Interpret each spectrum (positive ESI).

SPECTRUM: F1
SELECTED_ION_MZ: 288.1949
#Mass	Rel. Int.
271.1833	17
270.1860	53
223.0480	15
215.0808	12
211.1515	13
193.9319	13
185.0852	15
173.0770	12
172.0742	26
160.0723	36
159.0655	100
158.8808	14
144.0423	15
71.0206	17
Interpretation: Mass differences fit H2O to 270.1860. Tentative composition C18H26NO2+. Much of the strong signal is not assigned to this ion. It comes off at 287 s.

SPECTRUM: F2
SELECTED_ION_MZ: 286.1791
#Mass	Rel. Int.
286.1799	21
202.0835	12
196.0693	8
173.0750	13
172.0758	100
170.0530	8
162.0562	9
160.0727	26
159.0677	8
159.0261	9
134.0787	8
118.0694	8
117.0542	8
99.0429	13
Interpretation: Peaks explained: 172.0758 C11H10NO+, 162.0562 C9H8NO2+, 99.0429 C5H7O2+. Likely formula C18H23NO2 ([M+H]+, ion C18H24NO2+). It comes off at 298 s.

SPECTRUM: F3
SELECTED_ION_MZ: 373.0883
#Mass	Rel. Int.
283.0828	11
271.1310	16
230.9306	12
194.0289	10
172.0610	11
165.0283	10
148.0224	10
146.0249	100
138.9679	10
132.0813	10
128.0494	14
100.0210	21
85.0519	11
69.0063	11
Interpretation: By mass alone: 132.0813 C9H10N+, 128.0494 C9H6N+. Candidate ion formulas, none certain: C15H21N2O5S2+, score 0.18. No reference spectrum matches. It comes off at 252 s.

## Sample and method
Study organism: Homo sapiens
Mass spectrometer: maXis
Study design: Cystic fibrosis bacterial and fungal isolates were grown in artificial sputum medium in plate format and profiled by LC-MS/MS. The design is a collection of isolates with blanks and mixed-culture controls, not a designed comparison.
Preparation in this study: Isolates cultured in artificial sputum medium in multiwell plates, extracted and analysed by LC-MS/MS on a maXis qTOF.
Medium: artificial sputum medium
Material: culture
Data set: CF Strains ASM Media
Tags: Cystic Fibrosis, isolates, pathogen
Accession: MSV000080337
